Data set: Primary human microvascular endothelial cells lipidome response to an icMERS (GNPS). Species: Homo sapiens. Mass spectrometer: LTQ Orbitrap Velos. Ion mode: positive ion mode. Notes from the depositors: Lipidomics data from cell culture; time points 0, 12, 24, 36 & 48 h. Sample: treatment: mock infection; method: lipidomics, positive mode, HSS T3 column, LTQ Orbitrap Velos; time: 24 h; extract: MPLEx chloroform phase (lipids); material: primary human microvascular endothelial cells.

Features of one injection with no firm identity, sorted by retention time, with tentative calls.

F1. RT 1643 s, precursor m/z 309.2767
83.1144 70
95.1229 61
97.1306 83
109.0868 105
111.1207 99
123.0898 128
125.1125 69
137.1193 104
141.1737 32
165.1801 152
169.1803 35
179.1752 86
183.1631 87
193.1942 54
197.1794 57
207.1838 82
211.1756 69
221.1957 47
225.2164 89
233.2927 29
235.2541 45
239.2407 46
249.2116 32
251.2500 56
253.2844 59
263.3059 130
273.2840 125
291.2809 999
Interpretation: Composition C20H37O2+; not identified further. A better scan would help confirm this. Some main peaks are unassigned, so the spectrum may be mixed.

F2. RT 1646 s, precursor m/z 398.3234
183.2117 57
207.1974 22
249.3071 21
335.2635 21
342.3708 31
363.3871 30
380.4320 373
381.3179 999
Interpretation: Ion formula probably C23H44NO4+. A better scan would help confirm this. Some main peaks are unassigned, so the spectrum may be mixed.

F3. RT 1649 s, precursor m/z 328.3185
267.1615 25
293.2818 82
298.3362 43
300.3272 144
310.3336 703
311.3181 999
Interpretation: Composition C20H42NO2+; not identified further. A better scan would help confirm this.

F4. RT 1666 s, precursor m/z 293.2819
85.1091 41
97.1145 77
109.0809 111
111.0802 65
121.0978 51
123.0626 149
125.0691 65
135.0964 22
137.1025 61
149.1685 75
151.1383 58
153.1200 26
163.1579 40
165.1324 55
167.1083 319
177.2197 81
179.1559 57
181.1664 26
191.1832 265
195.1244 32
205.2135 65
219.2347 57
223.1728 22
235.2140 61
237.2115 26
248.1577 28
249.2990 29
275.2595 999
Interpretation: Composition C20H37O+; not identified further. A better scan would help confirm this. Some main peaks are unassigned, so the spectrum may be mixed.

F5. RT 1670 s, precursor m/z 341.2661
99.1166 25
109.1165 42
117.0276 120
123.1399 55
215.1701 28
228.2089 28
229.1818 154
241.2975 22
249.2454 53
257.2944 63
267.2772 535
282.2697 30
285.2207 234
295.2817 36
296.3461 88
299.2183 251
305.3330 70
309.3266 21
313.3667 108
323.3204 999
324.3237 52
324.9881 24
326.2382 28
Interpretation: Composition C20H37O4+; not identified further. A better scan would help confirm this.

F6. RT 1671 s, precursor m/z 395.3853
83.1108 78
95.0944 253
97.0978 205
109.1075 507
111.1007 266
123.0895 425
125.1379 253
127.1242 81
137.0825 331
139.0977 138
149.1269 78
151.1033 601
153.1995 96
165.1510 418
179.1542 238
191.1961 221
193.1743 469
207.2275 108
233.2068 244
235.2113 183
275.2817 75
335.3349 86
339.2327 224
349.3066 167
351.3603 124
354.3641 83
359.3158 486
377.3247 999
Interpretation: Composition C26H51O2+; not identified further. A better scan would help confirm this. Some main peaks are unassigned, so the spectrum may be mixed.

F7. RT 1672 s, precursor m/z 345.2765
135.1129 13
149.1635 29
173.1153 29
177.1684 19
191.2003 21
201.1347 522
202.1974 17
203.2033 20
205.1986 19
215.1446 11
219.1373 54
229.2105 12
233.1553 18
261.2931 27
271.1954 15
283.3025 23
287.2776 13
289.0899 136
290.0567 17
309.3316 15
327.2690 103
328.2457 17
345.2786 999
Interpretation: Composition C23H37O2+; not identified further. A better scan would help confirm this.

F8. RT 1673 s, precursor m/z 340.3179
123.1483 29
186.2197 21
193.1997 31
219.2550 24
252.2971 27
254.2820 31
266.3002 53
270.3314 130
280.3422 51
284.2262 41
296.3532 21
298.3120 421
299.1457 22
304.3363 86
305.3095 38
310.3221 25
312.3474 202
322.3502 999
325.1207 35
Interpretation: Ion formula probably C21H42NO2+.

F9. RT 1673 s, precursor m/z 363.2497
95.0849 93 C7H11+
97.1004 111 C7H13+
109.1003 138 C8H13+
111.1162 58 C8H15+
121.1004 73 C9H13+
123.0797 57 C8H11O+
123.1162 136 C9H15+
135.1161 79 C10H15+
137.0955 71 C9H13O+
137.1315 45 C10H17+
138.9994 249 C4H4NaO4+
149.0226 362
149.1314 46 C11H17+
151.1109 48 C10H15O+
151.1471 42 C11H19+
153.0897 53 C9H13O2+
163.1479 37
177.1272 43 C12H17O+ loss of C8H19NaO3
177.1628 53 C13H21+ loss of C7H15NaO4
191.1793 41
223.1866 41
251.0455 193
251.1242 815 C12H20NaO4+ loss of C8H16
251.1965 999 C14H28NaO2+ loss of C6H8O2
305.2821 65
307.1079 142
345.3157 67
363.2488 864 precursor
Interpretation: Tentatively Bis(2-ethylhexyl), CCCCC(CC)COC(=O)C=CC(=O)OCC(CC)CCCC or a related isomer (C20H36O4, [M+Na]+). (p = 0.69).
Ranked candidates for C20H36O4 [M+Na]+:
Bis(2-ethylhexyl), CCCCC(CC)COC(=O)C=CC(=O)OCC(CC)CCCC (34%)
2-Butenedioic acid (2Z)-, dioctyl ester, CCCCCCCCOC(=O)C=CC(=O)OCCCCCCCC (7%)
bis(6-methylheptyl) (Z)-but-2-enedioate, CC(C)CCCCCOC(=O)C=CC(=O)OCCCCCC(C)C (3%)
something else (56%)

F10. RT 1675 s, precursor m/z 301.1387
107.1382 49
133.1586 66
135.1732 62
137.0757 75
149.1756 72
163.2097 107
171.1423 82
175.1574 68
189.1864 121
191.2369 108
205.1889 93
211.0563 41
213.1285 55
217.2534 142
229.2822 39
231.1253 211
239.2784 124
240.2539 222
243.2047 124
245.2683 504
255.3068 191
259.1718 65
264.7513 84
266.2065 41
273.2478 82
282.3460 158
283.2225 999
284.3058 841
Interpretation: Composition C16H22NaO4+; not identified further. A better scan would help confirm this.

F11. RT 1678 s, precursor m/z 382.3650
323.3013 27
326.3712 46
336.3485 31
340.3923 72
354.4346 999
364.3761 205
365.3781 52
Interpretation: Ion formula probably C24H48NO2+. A better scan would help confirm this. Some main peaks are unassigned, so the spectrum may be mixed.

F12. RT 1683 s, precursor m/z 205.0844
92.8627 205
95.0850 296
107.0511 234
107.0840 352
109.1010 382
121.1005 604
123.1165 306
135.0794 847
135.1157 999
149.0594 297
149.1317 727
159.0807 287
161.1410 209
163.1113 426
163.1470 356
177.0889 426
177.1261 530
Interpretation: Composition C12H13O3+; not identified further.

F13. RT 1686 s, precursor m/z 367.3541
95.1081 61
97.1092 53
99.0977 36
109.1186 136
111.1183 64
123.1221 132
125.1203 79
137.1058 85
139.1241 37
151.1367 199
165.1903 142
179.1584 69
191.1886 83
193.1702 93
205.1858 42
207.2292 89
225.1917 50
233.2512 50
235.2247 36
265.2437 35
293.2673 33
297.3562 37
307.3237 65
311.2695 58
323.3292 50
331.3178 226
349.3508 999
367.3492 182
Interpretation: Ion formula probably C24H47O2+. Some main peaks are unassigned, so the spectrum may be mixed.

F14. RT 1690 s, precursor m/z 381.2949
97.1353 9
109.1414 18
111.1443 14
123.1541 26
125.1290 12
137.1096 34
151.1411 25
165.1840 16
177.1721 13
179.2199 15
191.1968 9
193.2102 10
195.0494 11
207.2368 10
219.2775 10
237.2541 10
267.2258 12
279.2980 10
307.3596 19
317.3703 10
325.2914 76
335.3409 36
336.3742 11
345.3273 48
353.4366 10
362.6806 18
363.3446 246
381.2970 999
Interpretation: Ion formula probably C21H42NaO4+. A better scan would help confirm this.

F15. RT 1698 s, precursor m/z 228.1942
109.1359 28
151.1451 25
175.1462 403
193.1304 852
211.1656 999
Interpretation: Composition C13H26NO2+; not identified further. A better scan would help confirm this.

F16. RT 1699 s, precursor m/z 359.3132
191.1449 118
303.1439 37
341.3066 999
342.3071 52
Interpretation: Composition C21H43O4+; not identified further.

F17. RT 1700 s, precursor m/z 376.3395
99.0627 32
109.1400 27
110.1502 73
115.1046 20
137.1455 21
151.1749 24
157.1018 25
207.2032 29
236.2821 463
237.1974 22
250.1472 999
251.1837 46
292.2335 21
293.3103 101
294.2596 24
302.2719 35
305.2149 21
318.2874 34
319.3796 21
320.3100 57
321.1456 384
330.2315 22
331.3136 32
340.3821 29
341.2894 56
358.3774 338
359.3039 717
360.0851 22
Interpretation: Ion formula probably C21H46NO4+. Another ion of the same compound would help confirm this.

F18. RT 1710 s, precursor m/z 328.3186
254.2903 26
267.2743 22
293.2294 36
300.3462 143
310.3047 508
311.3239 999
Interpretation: Ion formula probably C20H42NO2+.

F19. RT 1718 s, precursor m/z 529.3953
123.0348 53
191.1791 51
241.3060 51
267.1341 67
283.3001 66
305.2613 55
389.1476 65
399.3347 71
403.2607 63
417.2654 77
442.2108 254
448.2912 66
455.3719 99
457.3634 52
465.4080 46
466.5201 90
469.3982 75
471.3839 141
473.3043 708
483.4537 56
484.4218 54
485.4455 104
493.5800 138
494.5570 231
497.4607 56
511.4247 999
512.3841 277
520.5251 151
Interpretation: Ion formula probably C32H53N2O4+. A better scan would help confirm this. Some main peaks are unassigned, so the spectrum may be mixed.
